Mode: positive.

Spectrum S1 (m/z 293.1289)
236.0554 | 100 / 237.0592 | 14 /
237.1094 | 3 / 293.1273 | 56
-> Likely Quinolactacin A, CCC(C)C1N=C(O)c2c1n(C)c1ccccc1c2=O (C16H18N2O2, [M+Na]+). Elutes at 3.1 min.
Structure candidates for C16H18N2O2 [M+Na]+, most likely first: Quinolactacin A, CCC(C)C1N=C(O)c2c1n(C)c1ccccc1c2=O (0.74); Quinolactacin E, CC(C)CC1NC(=O)c2c1n(C)c1ccccc1c2=O (0.04); not listed (0.22)
Peak formulas, by exact mass: 293.1273: C16H18N2NaO2+ (precursor); 236.0554: C12H9N2NaO2+•

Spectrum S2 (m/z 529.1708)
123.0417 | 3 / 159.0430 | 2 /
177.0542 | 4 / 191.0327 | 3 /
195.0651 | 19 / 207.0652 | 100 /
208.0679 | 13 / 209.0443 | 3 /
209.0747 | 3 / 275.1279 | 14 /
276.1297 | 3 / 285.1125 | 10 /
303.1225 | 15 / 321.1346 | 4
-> Tentatively COc1c(C)c2c(c(O)c1CC=C(C)CCC(=O)OC1c3cc(O)cc(O)c3C(=O)OC1(C)O)C(=O)OC2 (C27H28O11, [M+H]+). Class: Isocoumarans. Elutes at 4.4 min.
Structure candidates for C27H28O11 [M+H]+, most likely first: COc1c(C)c2c(c(O)c1CC=C(C)CCC(=O)OC1c3cc(O)cc(O)c3C(=O)OC1(C)O)C(=O)OC2 (0.52); COc1c(CC=C(C)CCC(=O)OC2c3cc(O)cc(O)c3C(=O)OC2(C)O)c(O)c(C)c2c1C(=O)OC2 (in silico) (0.04); not listed (0.44)
Peak formulas, by exact mass: 321.1346: C17H21O6+; 303.1225: C17H19O5+; 285.1125: C17H17O4+; 275.1279: C16H19O4+; 207.0652: C11H11O4+; 195.0651: C10H11O4+

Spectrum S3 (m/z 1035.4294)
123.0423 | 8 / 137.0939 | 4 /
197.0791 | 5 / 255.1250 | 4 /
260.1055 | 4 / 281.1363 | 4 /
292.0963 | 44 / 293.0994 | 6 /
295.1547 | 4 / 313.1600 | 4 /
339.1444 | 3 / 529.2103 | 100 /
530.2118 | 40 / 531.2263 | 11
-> Best ion formula, uncertain: C64H60N4NaO8+. Much of the strong signal is not assigned to this ion. Elutes at 5.0 min.

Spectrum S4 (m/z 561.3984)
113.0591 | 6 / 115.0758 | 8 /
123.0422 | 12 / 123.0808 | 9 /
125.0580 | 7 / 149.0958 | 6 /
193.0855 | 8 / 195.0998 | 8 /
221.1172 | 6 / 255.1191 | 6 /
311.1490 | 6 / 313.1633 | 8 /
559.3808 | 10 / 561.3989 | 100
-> Best ion formula, uncertain: C28H58NaO9+. Another ion of the same compound would help confirm this. Elutes at 5.5 min.
Peak formulas, by exact mass: 561.3989: C28H58NaO9+ (precursor); 221.1172: C13H17O3+; 149.0958: C10H13O+; 125.0580: C5H10NaO2+; 123.0808: C8H11O+; 115.0758: C6H11O2+; 113.0591: C6H9O2+

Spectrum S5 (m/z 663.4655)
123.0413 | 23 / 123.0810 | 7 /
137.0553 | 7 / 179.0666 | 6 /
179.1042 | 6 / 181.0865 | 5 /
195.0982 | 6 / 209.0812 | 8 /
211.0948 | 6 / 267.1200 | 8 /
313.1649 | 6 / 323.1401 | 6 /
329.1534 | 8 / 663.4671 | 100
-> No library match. No confident formula. By mass alone: 123.0810 C8H11O+. Elutes at 5.7 min.

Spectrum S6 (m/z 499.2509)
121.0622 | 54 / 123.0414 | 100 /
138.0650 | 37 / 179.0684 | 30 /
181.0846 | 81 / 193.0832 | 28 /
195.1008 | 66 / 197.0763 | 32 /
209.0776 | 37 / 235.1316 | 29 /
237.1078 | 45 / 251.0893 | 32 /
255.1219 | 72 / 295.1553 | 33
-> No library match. No confident formula. Elutes at 6.0 min.

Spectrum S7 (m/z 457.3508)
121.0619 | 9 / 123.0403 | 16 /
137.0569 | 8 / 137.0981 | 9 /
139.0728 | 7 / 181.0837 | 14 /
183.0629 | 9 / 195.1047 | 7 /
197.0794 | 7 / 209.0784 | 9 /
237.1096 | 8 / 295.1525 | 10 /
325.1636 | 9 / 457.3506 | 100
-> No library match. No confident formula. Elutes at 6.1 min.

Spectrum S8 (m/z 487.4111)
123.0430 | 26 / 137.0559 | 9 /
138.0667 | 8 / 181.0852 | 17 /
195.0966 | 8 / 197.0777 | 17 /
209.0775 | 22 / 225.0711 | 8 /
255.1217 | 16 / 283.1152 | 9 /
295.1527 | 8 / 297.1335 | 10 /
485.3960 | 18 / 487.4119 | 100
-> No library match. No confident formula. Elutes at 6.9 min.

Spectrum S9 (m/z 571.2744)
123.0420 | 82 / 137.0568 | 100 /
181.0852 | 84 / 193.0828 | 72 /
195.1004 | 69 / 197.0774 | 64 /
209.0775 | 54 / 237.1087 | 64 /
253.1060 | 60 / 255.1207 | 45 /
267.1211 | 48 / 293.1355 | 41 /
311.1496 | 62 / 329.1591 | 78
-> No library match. Tentative formulas, best first: C26H44NaO12+ (100% of fragment height). Elutes at 7.1 min.

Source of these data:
Sample origin: Aspergillus amstelodami
MS platform: impact HD
Preparation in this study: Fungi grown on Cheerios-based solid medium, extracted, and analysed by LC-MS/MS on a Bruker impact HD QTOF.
Medium: Cheerios-based medium
Material: fungal culture extract
Study: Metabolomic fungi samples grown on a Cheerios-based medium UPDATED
